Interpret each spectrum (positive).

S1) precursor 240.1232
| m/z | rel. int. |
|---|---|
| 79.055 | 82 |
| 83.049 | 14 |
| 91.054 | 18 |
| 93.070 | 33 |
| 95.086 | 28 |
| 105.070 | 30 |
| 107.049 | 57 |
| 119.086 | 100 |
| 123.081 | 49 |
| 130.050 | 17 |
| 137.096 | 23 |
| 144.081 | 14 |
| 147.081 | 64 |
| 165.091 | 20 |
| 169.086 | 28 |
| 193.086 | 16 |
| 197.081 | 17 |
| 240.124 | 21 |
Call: Losses from the precursor: C2H5NO2 to 165.091. A weak lead: FA 10:3;O amide of glycine, C12H17NO4, [M+H]+. (p = 0.53). Eluted at 133 s.

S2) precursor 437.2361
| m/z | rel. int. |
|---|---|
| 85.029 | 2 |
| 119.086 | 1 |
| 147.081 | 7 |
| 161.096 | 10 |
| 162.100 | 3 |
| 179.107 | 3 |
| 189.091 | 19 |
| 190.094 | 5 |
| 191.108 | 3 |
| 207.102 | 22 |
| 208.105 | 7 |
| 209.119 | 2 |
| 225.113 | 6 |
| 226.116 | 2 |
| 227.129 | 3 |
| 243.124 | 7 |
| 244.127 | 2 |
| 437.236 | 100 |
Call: [M+Na]+ of C18H38O10, probably Nonaethylene glycol, OCCOCCOCCOCCOCCOCCOCCOCCOCCO. Likely class: Organooxygen compounds. This ion alone may not settle the call. (p = 0.82). Eluted at 126 s.

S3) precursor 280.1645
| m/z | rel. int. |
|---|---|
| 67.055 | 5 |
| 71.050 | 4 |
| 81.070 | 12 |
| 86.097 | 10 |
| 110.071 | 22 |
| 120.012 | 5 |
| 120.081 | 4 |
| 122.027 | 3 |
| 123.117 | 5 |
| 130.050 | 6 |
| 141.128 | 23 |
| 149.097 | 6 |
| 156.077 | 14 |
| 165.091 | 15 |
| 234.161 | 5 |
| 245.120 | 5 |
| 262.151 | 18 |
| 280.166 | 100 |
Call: Ion C14H22N3O3+, likely [M+H]+ of C14H21N3O3; structure open. This scan alone may not settle the call. (p = 0.74). Eluted at 131 s.

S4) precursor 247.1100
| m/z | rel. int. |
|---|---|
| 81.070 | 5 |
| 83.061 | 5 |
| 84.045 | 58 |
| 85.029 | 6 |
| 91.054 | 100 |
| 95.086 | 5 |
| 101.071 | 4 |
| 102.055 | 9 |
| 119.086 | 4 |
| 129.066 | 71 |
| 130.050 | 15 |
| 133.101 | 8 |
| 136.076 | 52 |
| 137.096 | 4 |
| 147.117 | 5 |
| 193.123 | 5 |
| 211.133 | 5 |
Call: Ion C13H15N2O3+, likely [M+H]+ of C13H14N2O3; structure open. (p = 0.83). Eluted at 126 s.

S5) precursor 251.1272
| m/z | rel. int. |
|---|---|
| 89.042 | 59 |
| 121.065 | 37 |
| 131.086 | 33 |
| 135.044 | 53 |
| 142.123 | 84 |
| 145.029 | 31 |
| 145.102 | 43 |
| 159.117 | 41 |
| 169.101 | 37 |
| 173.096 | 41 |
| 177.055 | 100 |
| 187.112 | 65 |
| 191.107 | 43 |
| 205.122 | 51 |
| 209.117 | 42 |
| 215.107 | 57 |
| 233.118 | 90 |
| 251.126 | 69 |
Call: Losses from the precursor: H2O to 233.118, CH2O2 to 205.122, C2H4O2 to 191.107, CH2O2 + H2O to 187.112. Low-mass fragments fit 159.117 C12H15+, 145.102 C11H13+, 142.123 C8H16NO+. Eluted at 131 s.

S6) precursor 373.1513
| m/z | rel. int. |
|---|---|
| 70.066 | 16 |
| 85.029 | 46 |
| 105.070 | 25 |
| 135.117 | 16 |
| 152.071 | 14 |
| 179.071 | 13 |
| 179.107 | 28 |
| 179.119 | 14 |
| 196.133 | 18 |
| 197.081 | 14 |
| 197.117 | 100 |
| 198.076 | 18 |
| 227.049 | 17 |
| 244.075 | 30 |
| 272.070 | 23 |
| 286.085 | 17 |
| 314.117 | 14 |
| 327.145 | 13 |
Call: Losses from the precursor: CH2O2 to 327.145. Low-mass fragments fit 135.117 C10H15+, 105.070 C8H9+, 85.029 C4H5O2+. Candidate ion formulas, none certain: C18H21N4O5+, score 0.67. Top candidate: [M+H]+ of C18H20N4O5. Eluted at 128 s.

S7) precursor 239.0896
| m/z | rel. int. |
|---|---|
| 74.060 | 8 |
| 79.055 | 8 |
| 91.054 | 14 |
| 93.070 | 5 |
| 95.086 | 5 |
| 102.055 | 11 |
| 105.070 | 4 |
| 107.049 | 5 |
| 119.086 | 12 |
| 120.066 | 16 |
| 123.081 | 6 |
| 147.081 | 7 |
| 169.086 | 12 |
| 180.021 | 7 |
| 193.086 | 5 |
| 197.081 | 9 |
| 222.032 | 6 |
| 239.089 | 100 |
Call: Ion C10H16NaO5+, likely [M+Na]+ of C10H16O5; structure open. This ion alone may not settle the call. (p = 0.81). Eluted at 128 s.

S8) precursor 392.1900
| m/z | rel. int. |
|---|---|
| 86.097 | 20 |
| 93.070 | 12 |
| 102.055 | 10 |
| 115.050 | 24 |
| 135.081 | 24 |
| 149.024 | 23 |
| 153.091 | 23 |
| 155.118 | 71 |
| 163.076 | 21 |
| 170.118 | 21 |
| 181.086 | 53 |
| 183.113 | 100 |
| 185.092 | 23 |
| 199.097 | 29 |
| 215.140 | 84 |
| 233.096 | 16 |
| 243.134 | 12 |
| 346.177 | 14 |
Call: Tentative composition C17H30NO9+. This scan alone may not settle the call. Some main peaks are unassigned, so the spectrum may be mixed. Eluted at 134 s.

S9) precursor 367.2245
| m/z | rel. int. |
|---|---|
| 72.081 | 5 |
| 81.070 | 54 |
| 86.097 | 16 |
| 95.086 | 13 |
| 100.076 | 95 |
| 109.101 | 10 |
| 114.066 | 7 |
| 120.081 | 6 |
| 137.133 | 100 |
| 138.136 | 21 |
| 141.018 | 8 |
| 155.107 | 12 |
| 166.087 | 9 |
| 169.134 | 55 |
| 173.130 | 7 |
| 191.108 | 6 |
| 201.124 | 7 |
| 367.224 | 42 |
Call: Low-mass fragments fit 137.133 C10H17+, 100.076 C5H10NO+, 81.070 C6H9+. Candidate ion formulas, none certain: C19H31N2O5+, score 0.08. Eluted at 128 s.

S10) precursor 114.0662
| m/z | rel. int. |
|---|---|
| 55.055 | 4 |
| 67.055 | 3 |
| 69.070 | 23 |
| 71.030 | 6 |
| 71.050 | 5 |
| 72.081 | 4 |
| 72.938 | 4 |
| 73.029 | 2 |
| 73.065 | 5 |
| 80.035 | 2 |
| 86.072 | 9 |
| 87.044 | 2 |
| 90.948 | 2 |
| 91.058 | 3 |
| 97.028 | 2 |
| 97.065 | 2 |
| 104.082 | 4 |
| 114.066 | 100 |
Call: Losses from the precursor: CO to 86.072. Tentative composition C4H8N3O+. This spectrum alone may not be enough to confirm it. Eluted at 127 s.

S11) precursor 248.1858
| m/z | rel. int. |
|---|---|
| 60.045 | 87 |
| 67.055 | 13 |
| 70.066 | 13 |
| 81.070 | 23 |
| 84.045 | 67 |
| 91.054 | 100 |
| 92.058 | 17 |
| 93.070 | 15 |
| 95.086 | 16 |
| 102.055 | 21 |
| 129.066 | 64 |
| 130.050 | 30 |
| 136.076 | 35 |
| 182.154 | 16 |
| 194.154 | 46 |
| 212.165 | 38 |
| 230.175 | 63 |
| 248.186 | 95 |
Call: Losses from the precursor: H2O to 230.175, 2 H2O to 212.165, 3 H2O to 194.154. A weak lead: SPB 12:1;O4, C12H25NO4, [M+H]+. (p = 0.56). Eluted at 129 s.

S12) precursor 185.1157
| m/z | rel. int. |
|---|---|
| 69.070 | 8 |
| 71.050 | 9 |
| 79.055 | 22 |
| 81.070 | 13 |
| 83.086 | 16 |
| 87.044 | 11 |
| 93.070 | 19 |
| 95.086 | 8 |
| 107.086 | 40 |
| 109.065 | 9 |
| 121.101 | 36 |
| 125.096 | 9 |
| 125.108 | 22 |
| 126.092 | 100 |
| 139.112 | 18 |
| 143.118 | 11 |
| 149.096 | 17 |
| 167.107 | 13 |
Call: Fragments: 121.101 C9H13+, 107.086 C8H11+, 93.070 C7H9+, 79.055 C6H7+. Composition C10H17O3+; not identified further. (p = 0.91). Eluted at 134 s.

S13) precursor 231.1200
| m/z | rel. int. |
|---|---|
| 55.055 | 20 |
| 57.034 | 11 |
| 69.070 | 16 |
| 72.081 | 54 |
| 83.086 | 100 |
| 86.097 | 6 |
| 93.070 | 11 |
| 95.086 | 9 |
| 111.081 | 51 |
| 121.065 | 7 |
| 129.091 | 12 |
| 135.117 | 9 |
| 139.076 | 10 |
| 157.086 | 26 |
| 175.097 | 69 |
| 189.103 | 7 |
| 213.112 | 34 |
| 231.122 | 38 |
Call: Tentative composition C11H19O5+. (p = 0.83). Eluted at 134 s.

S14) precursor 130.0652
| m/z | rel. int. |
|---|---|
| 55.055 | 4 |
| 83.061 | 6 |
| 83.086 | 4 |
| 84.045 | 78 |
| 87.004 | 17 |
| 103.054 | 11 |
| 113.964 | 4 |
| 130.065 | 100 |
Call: Losses from the precursor: HCN to 103.054. Tentative composition C9H8N+. Possibly formed in the source. Eluted at 133 s.

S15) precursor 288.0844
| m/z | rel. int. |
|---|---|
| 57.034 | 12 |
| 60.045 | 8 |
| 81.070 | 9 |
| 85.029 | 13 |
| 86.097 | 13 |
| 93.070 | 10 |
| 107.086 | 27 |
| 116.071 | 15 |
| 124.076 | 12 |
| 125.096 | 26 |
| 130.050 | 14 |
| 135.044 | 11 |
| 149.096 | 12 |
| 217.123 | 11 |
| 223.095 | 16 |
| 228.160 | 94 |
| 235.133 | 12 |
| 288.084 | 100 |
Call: Low-mass fragments fit 125.096 C8H13O+, 116.071 C5H10NO2+, 107.086 C8H11+. Eluted at 128 s.

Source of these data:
Sample origin: Homo sapiens
Mass spectrometer: Q Exactive
Sample: material: urine; clinical group: healthy; extract: methanol; method: C18 positive ESI, Q Exactive
Title: Amerindians UrbanizationGradient
Keywords: feces, urine, skin, urban
MassIVE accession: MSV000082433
